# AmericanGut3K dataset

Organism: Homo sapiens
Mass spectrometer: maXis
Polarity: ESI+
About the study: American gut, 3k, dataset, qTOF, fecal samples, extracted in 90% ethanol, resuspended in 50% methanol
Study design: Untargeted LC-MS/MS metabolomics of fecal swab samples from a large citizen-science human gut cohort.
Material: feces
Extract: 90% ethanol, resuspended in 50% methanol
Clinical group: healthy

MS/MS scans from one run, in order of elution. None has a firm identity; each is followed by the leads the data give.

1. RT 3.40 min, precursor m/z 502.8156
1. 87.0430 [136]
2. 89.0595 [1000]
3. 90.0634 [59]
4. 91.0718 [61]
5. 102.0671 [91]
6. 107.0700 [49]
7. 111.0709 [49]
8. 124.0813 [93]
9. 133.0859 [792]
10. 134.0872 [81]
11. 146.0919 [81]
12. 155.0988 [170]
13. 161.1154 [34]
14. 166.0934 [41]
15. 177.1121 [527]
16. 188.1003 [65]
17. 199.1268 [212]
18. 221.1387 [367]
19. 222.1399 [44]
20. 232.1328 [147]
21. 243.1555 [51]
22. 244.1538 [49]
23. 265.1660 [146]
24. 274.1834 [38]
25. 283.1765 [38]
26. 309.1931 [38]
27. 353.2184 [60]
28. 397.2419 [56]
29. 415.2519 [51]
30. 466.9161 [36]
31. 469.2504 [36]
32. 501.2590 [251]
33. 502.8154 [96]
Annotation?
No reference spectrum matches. No formula scored well. By mass alone: 89.0595 C4H9O2+, 87.0430 C4H7O2+.

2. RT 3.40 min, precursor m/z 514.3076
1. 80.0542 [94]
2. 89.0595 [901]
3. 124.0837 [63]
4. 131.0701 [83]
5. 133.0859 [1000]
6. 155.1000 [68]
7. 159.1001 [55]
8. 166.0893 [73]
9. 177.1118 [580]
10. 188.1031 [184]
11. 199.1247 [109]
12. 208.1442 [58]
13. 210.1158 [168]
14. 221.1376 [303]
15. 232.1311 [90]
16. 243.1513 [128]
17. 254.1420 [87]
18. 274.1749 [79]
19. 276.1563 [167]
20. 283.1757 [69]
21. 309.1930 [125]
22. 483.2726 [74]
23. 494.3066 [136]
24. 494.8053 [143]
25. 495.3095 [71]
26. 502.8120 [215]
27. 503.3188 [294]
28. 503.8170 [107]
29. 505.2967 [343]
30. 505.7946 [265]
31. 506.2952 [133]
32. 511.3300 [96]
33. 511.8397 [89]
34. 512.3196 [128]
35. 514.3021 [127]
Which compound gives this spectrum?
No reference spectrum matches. No formula scored well. By mass alone: 89.0595 C4H9O2+.

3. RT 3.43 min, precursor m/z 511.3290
1. 87.0432 [51] = C4H7O2+
2. 89.0593 [806]
3. 102.0674 [69]
4. 103.0377 [89] = C4H7O3+
5. 107.0691 [47] = C4H11O3+
6. 124.0815 [93]
7. 133.0862 [1000]
8. 134.0874 [93]
9. 144.0770 [72]
10. 147.0636 [39]
11. 155.0994 [86]
12. 166.0884 [136]
13. 175.0948 [49]
14. 177.1126 [438]
15. 188.1050 [151]
16. 199.1242 [124]
17. 210.1152 [107]
18. 221.1401 [270]
19. 232.1306 [134]
20. 243.1506 [157]
21. 254.1428 [62]
22. 265.1633 [150] = C12H25O6+
23. 276.1506 [63]
24. 287.1738 [41]
25. 298.1717 [67]
26. 309.1874 [55]
27. 494.3000 [253]
28. 494.8038 [141]
29. 495.2910 [51] = C27H43O8+ (loss of CH4)
30. 502.8149 [524]
31. 503.3178 [389]
32. 503.8231 [114]
33. 505.2929 [181]
34. 505.7931 [121]
35. 509.2765 [71]
36. 511.3258 [207] = C28H47O8+ (precursor)
What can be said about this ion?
Ion formula probably C28H47O8+. This scan alone may not settle the call.

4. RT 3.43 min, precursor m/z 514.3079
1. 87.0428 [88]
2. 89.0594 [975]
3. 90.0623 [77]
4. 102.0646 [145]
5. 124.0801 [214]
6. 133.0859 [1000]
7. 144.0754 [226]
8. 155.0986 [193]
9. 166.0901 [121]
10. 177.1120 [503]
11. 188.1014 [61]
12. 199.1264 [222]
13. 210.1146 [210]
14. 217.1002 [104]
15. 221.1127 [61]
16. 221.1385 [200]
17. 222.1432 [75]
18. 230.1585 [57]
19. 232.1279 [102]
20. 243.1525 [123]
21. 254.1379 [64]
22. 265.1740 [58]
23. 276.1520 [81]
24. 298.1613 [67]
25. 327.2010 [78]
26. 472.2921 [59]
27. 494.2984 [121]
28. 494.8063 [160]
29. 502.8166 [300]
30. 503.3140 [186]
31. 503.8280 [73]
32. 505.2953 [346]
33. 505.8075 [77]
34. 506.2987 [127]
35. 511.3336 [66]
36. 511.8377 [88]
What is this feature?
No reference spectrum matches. No formula scored well. By mass alone: 144.0754 C5H10N3O2+, 89.0594 C4H9O2+, 87.0428 C4H7O2+.

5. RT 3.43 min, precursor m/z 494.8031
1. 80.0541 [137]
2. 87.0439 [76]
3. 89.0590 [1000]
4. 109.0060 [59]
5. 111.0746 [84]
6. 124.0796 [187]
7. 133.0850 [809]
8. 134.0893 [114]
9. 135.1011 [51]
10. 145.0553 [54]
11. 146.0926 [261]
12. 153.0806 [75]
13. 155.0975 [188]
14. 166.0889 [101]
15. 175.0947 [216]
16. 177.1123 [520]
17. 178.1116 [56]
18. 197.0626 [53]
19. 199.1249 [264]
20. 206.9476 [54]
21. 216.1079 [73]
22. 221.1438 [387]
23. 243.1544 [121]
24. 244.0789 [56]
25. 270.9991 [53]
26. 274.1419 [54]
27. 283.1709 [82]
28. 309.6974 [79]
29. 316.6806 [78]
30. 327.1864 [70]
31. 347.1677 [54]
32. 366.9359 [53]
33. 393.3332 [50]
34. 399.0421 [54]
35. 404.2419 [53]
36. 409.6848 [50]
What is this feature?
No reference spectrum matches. No formula scored well. By mass alone: 135.1011 C6H15O3+, 89.0590 C4H9O2+, 87.0439 C4H7O2+.

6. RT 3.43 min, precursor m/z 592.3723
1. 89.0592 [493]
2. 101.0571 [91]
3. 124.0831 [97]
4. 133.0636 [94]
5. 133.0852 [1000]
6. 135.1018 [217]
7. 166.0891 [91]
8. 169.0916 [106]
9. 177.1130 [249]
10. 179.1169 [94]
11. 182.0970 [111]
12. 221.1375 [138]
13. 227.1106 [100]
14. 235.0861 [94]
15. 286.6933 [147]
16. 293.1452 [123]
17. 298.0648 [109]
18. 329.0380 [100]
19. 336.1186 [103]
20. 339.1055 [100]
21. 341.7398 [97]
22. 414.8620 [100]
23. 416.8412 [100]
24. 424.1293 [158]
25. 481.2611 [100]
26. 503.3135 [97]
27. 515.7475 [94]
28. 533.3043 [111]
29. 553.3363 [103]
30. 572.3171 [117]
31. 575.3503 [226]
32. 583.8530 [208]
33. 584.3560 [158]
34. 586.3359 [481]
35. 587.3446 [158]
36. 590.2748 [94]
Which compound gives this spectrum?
Likely CCCCCCCCCCCCOCCOCCOCCOCCOCCOCCOCCOS(=O)(=O)O or a close isomer (C26H54O11S, [M+NH4]+).

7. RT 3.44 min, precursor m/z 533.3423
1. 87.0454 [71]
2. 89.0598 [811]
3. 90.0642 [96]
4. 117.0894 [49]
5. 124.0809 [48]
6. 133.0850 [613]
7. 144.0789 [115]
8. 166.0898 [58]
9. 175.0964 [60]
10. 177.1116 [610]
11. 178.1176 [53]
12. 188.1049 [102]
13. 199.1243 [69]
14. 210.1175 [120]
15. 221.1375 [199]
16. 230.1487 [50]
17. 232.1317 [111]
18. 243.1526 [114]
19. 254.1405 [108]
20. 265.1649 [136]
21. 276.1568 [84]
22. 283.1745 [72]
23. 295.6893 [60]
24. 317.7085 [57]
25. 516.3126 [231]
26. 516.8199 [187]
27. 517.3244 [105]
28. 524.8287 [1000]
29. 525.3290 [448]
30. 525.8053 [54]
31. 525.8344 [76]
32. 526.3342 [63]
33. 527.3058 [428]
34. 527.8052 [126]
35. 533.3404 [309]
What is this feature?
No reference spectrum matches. No formula scored well. Losses from the precursor: NH3 to 516.3126. By mass alone: 89.0598 C4H9O2+.

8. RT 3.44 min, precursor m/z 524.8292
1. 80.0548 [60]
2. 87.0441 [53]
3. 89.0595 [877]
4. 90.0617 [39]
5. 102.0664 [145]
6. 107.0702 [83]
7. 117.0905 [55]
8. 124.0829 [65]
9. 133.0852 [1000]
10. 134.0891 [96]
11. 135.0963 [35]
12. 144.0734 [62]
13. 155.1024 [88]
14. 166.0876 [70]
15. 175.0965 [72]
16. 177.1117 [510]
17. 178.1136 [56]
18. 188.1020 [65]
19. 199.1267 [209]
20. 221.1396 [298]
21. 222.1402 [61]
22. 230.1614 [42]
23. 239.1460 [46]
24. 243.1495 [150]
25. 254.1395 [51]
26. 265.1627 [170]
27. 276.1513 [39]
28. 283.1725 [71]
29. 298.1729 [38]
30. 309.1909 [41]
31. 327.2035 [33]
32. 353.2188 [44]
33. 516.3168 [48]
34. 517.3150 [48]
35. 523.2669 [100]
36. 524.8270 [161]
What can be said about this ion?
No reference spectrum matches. No formula scored well. By mass alone: 107.0702 C4H11O3+, 89.0595 C4H9O2+, 87.0441 C4H7O2+.

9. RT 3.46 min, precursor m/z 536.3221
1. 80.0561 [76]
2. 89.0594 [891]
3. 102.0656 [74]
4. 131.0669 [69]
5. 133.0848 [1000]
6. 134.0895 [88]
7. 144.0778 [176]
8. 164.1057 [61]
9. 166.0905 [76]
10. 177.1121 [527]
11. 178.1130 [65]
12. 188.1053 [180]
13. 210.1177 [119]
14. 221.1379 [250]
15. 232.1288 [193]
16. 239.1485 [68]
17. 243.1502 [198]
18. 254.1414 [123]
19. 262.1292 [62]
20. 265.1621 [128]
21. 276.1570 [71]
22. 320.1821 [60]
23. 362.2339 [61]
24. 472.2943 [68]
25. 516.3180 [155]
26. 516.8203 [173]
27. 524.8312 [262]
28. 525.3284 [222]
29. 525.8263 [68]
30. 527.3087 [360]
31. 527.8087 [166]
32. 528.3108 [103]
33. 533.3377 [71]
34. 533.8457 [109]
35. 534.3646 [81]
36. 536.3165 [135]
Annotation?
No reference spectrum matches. No formula scored well. By mass alone: 102.0656 C3H8N3O+, 89.0594 C4H9O2+.

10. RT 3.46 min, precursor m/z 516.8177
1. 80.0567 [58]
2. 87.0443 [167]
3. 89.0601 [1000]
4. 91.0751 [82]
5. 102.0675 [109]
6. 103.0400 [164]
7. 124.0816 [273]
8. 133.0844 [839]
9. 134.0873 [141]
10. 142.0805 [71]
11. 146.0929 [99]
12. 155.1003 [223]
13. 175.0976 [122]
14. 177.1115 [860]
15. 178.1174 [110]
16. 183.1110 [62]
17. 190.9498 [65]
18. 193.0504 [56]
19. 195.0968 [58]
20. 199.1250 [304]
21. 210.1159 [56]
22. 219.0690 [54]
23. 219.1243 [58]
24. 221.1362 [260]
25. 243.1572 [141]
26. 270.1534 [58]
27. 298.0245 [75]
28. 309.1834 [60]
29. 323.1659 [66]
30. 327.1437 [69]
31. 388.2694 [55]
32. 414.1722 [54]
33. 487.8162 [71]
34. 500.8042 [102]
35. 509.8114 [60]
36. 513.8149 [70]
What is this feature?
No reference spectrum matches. No formula scored well. By mass alone: 91.0751 C4H11O2+, 89.0601 C4H9O2+, 87.0443 C4H7O2+.

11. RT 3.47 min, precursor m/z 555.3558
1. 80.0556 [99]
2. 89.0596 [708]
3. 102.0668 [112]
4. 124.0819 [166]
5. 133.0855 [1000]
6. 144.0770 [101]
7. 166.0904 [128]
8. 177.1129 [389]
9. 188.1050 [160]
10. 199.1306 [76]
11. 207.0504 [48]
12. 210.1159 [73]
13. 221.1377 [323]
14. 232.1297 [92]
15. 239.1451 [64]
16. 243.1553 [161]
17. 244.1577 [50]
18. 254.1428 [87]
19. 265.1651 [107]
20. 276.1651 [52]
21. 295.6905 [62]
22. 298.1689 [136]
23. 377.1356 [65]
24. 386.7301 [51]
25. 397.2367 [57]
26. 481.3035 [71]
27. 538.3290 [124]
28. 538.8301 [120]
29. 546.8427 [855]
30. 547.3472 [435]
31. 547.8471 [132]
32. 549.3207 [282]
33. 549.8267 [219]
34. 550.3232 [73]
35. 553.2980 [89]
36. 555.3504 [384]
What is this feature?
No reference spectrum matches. No formula scored well. Losses from the precursor: NH3 to 538.3290. By mass alone: 89.0596 C4H9O2+.

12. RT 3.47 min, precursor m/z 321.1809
1. 108.0809 [731] = C7H10N+
2. 122.0984 [103]
3. 125.0942 [113]
4. 126.0923 [374]
5. 127.0920 [113]
6. 134.0929 [132]
7. 136.0747 [611] = C8H10NO+ (loss of C9H15NO3)
8. 138.0894 [77]
9. 150.0926 [880]
10. 151.0904 [67]
11. 165.0782 [96] = C9H11NO2+•
12. 168.1009 [880] = C9H14NO2+ (loss of C8H11NO2)
13. 169.1091 [125]
14. 171.1013 [94] = C9H15O3+ (loss of C8H10N2O)
15. 178.0852 [614] = C10H12NO2+ (loss of C7H13NO2)
16. 179.0936 [106] = C10H13NO2+•
17. 196.0950 [741]
18. 197.0808 [117] = C10H13O4+ (loss of C7H12N2)
19. 197.1183 [84]
20. 203.1235 [91]
21. 215.1273 [492] = C11H19O4+ (loss of C6H6N2)
22. 216.1340 [74]
23. 223.1654 [74]
24. 233.1657 [192] = C14H21N2O+ (loss of C3H4O3)
25. 234.0207 [84]
26. 242.9664 [98]
27. 260.8136 [77]
28. 274.1739 [89]
29. 275.1786 [269]
30. 276.1801 [122]
31. 293.1842 [221] = C16H25N2O3+ (loss of CO)
32. 302.9481 [70]
33. 303.1671 [655]
34. 304.1843 [304]
35. 311.1726 [91]
36. 321.1820 [1000] = C17H25N2O4+ (precursor)
What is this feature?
C17H25N2O4+; most likely C17H24N2O4 as [M+H]+. No structure assigned.

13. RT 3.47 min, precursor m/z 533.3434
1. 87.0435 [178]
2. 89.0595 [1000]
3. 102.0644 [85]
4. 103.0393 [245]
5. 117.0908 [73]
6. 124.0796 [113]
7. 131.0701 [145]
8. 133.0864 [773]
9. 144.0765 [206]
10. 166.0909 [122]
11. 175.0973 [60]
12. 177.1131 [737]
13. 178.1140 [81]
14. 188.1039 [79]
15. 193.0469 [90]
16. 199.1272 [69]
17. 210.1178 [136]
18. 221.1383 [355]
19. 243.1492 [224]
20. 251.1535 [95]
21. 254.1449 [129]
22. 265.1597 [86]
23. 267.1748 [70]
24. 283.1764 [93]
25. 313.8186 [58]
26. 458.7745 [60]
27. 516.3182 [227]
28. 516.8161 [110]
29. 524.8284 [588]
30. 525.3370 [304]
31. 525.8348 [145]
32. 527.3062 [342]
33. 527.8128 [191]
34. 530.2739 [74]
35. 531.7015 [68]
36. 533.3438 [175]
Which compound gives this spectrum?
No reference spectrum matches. No formula scored well. Losses from the precursor: NH3 to 516.3182. By mass alone: 103.0393 C4H7O3+, 89.0595 C4H9O2+, 87.0435 C4H7O2+.

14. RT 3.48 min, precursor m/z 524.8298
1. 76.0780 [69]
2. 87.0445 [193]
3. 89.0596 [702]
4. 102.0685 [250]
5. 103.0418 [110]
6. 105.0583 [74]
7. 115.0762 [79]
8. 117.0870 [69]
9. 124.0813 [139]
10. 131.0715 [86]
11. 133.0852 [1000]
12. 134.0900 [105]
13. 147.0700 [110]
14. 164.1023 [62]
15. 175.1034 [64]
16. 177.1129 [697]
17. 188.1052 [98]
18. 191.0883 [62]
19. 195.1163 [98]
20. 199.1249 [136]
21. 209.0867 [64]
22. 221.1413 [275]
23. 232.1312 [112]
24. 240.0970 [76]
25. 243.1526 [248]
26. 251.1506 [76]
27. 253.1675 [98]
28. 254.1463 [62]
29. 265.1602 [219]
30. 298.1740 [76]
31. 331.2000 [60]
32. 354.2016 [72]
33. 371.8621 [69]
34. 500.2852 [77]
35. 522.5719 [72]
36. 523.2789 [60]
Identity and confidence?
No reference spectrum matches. No formula scored well. By mass alone: 89.0596 C4H9O2+, 87.0445 C4H7O2+.

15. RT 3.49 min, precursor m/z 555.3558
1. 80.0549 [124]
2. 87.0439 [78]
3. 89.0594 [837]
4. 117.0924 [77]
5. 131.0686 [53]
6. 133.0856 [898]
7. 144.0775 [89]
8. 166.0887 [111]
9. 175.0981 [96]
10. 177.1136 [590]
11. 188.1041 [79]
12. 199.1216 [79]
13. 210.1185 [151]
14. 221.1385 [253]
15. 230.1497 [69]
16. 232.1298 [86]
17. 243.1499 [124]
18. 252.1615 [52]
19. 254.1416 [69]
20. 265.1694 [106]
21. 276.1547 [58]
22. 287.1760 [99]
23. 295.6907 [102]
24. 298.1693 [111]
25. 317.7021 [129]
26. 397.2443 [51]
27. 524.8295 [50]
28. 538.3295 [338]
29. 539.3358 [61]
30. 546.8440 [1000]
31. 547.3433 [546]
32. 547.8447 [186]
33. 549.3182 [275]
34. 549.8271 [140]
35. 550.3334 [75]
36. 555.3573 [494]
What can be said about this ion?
Ion formula probably C30H51O9+. This scan alone may not settle the call.

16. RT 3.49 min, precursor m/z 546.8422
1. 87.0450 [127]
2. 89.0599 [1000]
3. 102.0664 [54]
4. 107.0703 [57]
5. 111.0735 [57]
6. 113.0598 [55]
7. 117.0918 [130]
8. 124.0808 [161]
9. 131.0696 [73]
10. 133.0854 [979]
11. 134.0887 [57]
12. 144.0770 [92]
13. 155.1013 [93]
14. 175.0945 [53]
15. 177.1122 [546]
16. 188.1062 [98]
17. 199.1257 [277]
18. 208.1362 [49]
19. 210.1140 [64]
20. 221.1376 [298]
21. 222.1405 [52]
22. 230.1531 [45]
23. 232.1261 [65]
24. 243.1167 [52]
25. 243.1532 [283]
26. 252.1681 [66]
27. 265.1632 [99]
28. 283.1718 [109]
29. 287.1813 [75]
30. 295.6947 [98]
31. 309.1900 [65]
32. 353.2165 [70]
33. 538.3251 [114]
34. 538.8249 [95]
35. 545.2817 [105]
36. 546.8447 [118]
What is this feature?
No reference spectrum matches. No formula scored well. By mass alone: 117.0918 C6H13O2+, 113.0598 C6H9O2+, 107.0703 C4H11O3+, 89.0599 C4H9O2+.
